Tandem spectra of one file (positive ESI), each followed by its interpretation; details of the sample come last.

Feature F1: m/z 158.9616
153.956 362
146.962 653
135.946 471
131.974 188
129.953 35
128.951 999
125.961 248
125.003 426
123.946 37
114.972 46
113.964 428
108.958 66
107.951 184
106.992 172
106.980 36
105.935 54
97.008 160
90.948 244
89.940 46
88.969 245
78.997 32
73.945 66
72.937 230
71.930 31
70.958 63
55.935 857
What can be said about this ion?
Reads as inorganic or metal-containing ion. RT 5 s.

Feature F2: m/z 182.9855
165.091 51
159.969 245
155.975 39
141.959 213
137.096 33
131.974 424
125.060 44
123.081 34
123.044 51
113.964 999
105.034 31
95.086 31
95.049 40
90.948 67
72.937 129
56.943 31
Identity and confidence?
Reads as inorganic or metal-containing ion. RT 5 s.

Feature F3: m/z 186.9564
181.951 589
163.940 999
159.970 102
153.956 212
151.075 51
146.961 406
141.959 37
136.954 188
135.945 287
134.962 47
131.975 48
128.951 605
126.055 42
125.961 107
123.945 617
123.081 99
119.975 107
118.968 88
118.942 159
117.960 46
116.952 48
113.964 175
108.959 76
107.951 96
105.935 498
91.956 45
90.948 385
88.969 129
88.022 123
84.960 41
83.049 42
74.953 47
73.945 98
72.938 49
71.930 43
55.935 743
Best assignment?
Reads as inorganic or metal-containing ion. RT 6 s.

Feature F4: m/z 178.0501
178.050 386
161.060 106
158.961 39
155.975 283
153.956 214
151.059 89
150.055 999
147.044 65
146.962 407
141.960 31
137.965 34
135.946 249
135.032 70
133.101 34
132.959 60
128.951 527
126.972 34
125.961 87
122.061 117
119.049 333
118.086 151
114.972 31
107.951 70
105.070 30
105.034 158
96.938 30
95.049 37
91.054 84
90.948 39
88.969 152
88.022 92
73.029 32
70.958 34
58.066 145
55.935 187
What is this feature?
Tentative composition C9H8NO3+. RT 6 s.

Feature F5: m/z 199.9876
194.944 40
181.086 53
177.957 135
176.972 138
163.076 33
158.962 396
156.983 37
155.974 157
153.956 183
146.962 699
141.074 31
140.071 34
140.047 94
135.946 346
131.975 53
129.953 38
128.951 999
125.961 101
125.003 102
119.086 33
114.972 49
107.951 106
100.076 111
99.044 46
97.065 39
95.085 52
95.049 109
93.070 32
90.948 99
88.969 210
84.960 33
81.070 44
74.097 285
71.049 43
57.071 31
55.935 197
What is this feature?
Reads as inorganic or metal-containing ion. RT 6 s.

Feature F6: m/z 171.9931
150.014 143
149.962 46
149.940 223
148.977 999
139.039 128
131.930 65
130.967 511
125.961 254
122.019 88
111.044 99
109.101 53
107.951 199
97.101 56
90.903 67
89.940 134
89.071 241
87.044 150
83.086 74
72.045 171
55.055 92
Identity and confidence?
Reads as inorganic or metal-containing ion. RT 6 s.

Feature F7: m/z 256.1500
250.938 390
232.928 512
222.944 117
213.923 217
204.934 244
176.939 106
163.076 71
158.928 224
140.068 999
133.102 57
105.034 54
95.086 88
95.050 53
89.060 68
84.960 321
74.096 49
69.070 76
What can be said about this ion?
By mass alone: 133.102 C10H13+, 95.050 C6H7O+, 89.060 C4H9O2+, 69.070 C5H9+. Formula: undetermined. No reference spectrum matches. RT 7 s.

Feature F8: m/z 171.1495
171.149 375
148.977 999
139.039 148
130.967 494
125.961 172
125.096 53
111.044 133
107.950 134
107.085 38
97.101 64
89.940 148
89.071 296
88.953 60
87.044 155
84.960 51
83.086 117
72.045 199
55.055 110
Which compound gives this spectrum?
Tentative composition C9H19N2O+. Some main peaks are unassigned, so the spectrum may be mixed. RT 7 s.

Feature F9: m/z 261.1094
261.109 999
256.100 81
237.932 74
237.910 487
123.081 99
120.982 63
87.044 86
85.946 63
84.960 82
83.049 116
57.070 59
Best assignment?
Tentative composition C13H18NaO4+. Another ion of the same compound would help confirm this. RT 7 s.

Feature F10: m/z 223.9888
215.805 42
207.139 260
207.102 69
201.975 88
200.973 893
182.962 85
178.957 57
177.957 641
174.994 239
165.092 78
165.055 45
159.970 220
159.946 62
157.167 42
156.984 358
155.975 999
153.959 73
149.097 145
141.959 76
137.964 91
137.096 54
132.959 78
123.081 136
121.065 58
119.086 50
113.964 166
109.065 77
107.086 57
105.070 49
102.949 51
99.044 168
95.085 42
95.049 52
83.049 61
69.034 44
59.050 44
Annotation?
Reads as inorganic or metal-containing ion. RT 13 s.

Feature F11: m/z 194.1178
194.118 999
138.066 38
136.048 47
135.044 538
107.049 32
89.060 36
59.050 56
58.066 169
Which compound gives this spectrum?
Tentatively (4-carboxyphenyl)methyl-trimethylazanium, C[N+](C)(C)Cc1ccc(C(=O)O)cc1 or a related isomer (C11H16NO2, [M]+). RT 13 s.
Structure candidates for C11H16NO2 [M]+, most likely first: 39% (4-carboxyphenyl)methyl-trimethylazanium, C[N+](C)(C)Cc1ccc(C(=O)O)cc1; 6% (3-carboxyphenyl)methyl-trimethylazanium, C[N+](C)(C)Cc1cccc(C(=O)O)c1; 55% not listed
Assigned peaks: 58.066 C3H8N+ (C8H8O2 lost); 59.050 C3H7O+ (C8H9NO lost); 107.049 C7H7O+ (C4H9NO lost); 135.044 C8H7O2+ (C3H9N lost); 194.118 precursor

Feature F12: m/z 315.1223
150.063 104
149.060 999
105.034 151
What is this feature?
[M+H]+ of C18H18O5, probably Diethylene glycol dibenzoate, O=C(OCCOCCOC(=O)c1ccccc1)c1ccccc1. RT 14 s.
Structure candidates for C18H18O5 [M+H]+, most likely first: 84% Diethylene glycol dibenzoate, O=C(OCCOCCOC(=O)c1ccccc1)c1ccccc1; 16% not listed
Assigned peaks: 105.034 C7H5O+ benzoyl; 149.060 C9H9O2+ (*CCOC(=O)c1ccccc1)

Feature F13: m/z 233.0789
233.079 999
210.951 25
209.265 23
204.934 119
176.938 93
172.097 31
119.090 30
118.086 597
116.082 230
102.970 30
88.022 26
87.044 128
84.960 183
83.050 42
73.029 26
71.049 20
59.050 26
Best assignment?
Tentative composition C11H14NaO4+. This scan alone may not settle the call. RT 15 s.

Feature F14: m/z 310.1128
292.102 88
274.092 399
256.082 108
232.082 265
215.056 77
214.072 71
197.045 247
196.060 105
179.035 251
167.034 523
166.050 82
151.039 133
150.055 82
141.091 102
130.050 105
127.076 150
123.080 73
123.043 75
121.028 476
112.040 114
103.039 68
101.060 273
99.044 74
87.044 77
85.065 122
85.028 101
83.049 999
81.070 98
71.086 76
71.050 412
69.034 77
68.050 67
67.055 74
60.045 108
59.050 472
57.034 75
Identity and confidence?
Likely N-acetylneuraminate, CC(=O)NC1C(O)CC(O)(C(=O)O)OC1C(O)C(O)CO or a close isomer (C11H19NO9, [M+H]+). RT 15 s.
Structure candidates for C11H19NO9 [M+H]+, most likely first: 45% N-acetylneuraminate, CC(=O)NC1C(O)CC(O)(C(=O)O)OC1C(O)C(O)CO; 15% Aceneuramic acid, CC(=O)NC(C(O)CC(=O)C(=O)O)C(O)C(O)C(O)CO; 8% CC(=O)NC1CC(O)(C(=O)O)OC(C(O)C(O)CO)C1O; 8% CC(=O)NC1C(O)CC2(OC1C(O)C(O)CO)OC2(O)O; 6% CC(=O)NC(C(O)C(O)CO)C1OC(O)(C(=O)O)CC1O; 18% not listed
Assigned peaks: 57.034 C3H5O+; 59.050 C3H7O+; 60.045 C2H6NO+; 67.055 C5H7+; 68.050 C4H6N+; 69.034 C4H5O+; 71.050 C4H7O+; 71.086 C5H11+; 81.070 C6H9+; 83.049 C5H7O+; 85.028 C4H5O2+; 85.065 C5H9O+; 87.044 C4H7O2+; 99.044 C5H7O2+; 101.060 C5H9O2+; 103.039 C4H7O3+; 112.040 C5H6NO2+ (C6H14O7 lost); 121.028 C7H5O2+ (C4H15NO7 lost); 123.043 C7H7O2+ (C4H13NO7 lost); 123.080 C8H11O+ (C3H9NO8 lost); 127.076 C7H11O2+ (C4H9NO7 lost); 130.050 C5H8NO3+ (C6H12O6 lost); 141.091 C8H13O2+ (C3H7NO7 lost); 150.055 C8H8NO2+ (C3H12O7 lost); 151.039 C8H7O3+ (C3H13NO6 lost); 166.050 C8H8NO3+ (C3H12O6 lost); 167.034 C8H7O4+ (C3H13NO5 lost); 179.035 C9H7O4+ (C2H13NO5 lost); 196.060 C9H10NO4+ (C2H10O5 lost); 197.045 C9H9O5+ (C2H11NO4 lost); 214.072 C9H12NO5+ (C2H8O4 lost); 215.056 C9H11O6+ (C2H9NO3 lost); 232.082 C9H14NO6+ (C2H6O3 lost); 256.082 C11H14NO6+ (3 H2O lost); 274.092 C11H16NO7+ (2 H2O lost); 292.102 C11H18NO8+ (H2O lost)

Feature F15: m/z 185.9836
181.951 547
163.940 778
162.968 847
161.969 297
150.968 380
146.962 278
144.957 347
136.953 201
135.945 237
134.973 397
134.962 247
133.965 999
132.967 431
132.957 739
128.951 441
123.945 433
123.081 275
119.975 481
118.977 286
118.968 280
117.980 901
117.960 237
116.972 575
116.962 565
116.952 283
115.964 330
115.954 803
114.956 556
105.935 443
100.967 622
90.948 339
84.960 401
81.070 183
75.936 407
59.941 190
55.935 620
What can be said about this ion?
Reads as inorganic or metal-containing ion. RT 15 s.

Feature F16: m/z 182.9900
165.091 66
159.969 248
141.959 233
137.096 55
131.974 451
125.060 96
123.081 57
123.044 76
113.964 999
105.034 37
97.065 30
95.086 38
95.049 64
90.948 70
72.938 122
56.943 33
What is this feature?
Reads as inorganic or metal-containing ion. This scan alone may not settle the call. RT 16 s.

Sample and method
Source: Homo sapiens
MS platform: Q Exactive
Study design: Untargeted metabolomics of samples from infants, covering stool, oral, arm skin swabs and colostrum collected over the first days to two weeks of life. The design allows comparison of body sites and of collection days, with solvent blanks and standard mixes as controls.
Extract: ethanol-water (9:1)
Time: day 3
Material: arm skin swab
Method: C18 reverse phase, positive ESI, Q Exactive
Keywords: SEED, untargeted metabolomics, fecal
MassIVE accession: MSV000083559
